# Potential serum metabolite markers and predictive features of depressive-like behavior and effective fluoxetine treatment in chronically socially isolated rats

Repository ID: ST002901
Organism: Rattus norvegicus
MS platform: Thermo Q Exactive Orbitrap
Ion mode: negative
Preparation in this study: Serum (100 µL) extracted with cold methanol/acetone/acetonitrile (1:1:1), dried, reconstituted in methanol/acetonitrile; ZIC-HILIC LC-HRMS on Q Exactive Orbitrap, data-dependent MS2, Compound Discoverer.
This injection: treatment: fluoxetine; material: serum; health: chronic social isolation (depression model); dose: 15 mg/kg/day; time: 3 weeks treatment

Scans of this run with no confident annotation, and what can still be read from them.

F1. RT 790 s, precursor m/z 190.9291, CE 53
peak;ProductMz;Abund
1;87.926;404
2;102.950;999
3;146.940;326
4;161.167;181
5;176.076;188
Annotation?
Reads as inorganic or metal-containing ion. (p = 0.65)

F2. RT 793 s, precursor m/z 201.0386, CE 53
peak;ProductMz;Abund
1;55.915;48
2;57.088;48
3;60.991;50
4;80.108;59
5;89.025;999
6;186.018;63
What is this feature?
Best ion formula, uncertain: C7H6N4NaO2-. This ion alone may not settle the call. (p = 0.85)

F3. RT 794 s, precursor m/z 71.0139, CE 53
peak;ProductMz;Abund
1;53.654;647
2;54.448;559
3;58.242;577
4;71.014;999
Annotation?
Best ion formula, uncertain: C3H3O2-. This ion alone may not settle the call. Much of the strong signal is not assigned to this ion.

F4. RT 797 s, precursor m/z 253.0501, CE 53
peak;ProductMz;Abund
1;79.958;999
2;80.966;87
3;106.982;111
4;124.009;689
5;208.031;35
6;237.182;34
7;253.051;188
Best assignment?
Probably not a sample metabolite as such: calcium adduct ion, CaC9H13N2O4-. (p = 0.68)

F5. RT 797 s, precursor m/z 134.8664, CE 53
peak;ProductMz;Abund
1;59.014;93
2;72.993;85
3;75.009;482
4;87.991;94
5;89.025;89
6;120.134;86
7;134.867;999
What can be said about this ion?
Not annotated. The spectrum may be mixed.

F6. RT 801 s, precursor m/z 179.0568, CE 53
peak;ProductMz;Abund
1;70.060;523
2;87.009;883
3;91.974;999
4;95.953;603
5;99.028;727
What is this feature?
Best ion formula, uncertain: C7H7N4O2-. A better scan would help confirm this. Much of the strong signal is not assigned to this ion.

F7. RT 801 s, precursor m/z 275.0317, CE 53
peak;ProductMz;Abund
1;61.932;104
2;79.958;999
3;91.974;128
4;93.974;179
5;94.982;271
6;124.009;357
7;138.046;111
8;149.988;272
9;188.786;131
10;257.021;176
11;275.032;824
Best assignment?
Reads as inorganic or metal-containing ion. (p = 0.80)

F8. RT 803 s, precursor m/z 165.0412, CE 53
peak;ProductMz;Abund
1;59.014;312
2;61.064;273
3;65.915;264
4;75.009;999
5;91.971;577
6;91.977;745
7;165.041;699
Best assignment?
Best ion formula, uncertain: C5H9O6-.

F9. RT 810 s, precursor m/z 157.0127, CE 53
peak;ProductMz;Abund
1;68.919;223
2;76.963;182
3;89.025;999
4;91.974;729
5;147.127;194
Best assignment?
Best ion formula, uncertain: C5H2N4NaO-. This ion alone may not settle the call. Much of the strong signal is not assigned to this ion.

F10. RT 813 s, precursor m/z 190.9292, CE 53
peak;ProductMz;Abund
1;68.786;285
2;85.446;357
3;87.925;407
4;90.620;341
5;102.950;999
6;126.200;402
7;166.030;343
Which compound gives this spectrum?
Reads as inorganic or metal-containing ion. A better scan would help confirm this. (p = 0.78)

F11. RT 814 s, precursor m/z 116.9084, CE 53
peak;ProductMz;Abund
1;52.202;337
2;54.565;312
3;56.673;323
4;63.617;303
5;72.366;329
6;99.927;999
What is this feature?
Reads as inorganic or metal-containing ion. A better scan would help confirm this. (p = 0.78) The spectrum may be mixed.

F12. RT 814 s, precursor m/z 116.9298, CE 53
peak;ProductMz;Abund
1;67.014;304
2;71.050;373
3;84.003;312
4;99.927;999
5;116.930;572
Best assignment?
Reads as inorganic or metal-containing ion. A better scan would help confirm this. (p = 0.78) The spectrum may be mixed.

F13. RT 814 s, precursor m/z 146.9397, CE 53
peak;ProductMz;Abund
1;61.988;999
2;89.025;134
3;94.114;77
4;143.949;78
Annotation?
Reads as inorganic or metal-containing ion. A better scan would help confirm this. (p = 0.78) The spectrum may be mixed.

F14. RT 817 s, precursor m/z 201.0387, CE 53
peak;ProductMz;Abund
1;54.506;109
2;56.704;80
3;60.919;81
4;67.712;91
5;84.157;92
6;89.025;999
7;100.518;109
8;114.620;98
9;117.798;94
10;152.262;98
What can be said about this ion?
Best ion formula, uncertain: C7H6N4NaO2-. This ion alone may not settle the call. (p = 0.69)

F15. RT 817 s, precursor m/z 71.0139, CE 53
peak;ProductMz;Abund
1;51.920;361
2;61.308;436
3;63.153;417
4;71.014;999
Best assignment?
Best ion formula, uncertain: C3H3O2-. This ion alone may not settle the call. Much of the strong signal is not assigned to this ion.

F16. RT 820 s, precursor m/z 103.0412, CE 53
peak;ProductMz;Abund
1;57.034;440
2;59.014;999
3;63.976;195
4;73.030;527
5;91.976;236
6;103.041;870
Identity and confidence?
Unknown.

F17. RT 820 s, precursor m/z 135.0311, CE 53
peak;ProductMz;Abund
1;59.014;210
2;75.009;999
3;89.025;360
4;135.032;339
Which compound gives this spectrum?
Best ion formula, uncertain: C5H3N4O-. A better scan would help confirm this.

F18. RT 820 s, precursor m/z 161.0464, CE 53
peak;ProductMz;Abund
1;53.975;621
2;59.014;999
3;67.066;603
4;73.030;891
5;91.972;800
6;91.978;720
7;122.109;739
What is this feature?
Best ion formula, uncertain: C7H5N4O-. This ion alone may not settle the call. Much of the strong signal is not assigned to this ion.

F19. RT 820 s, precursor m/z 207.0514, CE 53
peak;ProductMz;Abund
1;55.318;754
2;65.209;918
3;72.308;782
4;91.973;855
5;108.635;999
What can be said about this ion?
Best ion formula, uncertain: C7H11O7-. A better scan would help confirm this. Much of the strong signal is not assigned to this ion.

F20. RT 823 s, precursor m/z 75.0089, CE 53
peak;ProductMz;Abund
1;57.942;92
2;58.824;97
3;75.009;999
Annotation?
Best ion formula, uncertain: C2H3O3-. May be an in-source fragment.

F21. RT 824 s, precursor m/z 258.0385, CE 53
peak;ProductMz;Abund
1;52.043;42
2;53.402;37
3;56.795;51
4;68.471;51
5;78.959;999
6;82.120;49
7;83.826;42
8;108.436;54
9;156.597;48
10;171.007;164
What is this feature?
Best ion formula, uncertain: C6H13NO8P-. A better scan would help confirm this. (p = 0.84).
Candidates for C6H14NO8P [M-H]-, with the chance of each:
- Glucosamine-1P, NC1C(OP(=O)(O)O)OC(CO)C(O)C1O (0.34)
- other (0.66)
Peaks:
- 78.959: O3P-
- 171.007: C3H8O6P-

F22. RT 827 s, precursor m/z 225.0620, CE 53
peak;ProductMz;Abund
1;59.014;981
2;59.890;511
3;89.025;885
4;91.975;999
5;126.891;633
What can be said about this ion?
Best ion formula, uncertain: C8H9N4O4-. This ion alone may not settle the call. Much of the strong signal is not assigned to this ion.

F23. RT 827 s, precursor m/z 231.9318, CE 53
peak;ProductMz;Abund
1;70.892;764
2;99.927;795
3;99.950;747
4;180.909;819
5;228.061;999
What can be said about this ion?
Reads as inorganic or metal-containing ion. (p = 0.65)

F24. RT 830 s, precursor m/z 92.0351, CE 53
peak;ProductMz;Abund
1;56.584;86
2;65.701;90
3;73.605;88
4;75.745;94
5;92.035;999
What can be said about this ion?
The ion is C2H6NO3-. A better scan would help confirm this.

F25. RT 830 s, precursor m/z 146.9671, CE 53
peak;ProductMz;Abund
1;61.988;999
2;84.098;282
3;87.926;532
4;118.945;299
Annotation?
Reads as inorganic or metal-containing ion. (p = 0.65) The spectrum may be mixed.

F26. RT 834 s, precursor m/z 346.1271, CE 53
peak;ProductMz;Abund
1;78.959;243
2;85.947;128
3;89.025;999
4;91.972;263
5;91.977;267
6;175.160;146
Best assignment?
Ranked ion formulas (unconfirmed): C11H25NO9P- 0.38.

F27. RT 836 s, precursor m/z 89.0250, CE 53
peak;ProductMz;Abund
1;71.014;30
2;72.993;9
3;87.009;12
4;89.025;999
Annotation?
Ion C3H5O3-, likely [M-H]- of C3H6O3; structure open. (p = 0.84).
Candidates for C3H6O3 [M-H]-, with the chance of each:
- Lactic acid, CC(O)C(=O)O (0.17)
- 1,1-dihydroxypropan-2-one, CC(=O)C(O)O (0.08)
- Dihydroxyacetone, O=C(CO)CO (0.06)
- prop-2-ene-1,1,2-triol, C=C(O)C(O)O (0.05)
- 3,3-dihydroxypropanal, O=CCC(O)O (0.04)
- other (0.60)
Peaks:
- 71.014: C3H3O2-
- 72.993: C2HO3-
- 89.025: C3H5O3- precursor

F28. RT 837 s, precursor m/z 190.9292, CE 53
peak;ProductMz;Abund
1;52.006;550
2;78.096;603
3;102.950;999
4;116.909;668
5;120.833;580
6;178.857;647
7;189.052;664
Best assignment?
Reads as inorganic or metal-containing ion. A better scan would help confirm this. (p = 0.78)

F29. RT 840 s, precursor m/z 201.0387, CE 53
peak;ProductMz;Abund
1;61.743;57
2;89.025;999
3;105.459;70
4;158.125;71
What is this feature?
Ion C7H6N4NaO2-, likely [M+Na-2H]- of C7H8N4O2; structure open. This ion alone may not settle the call. (p = 0.75)
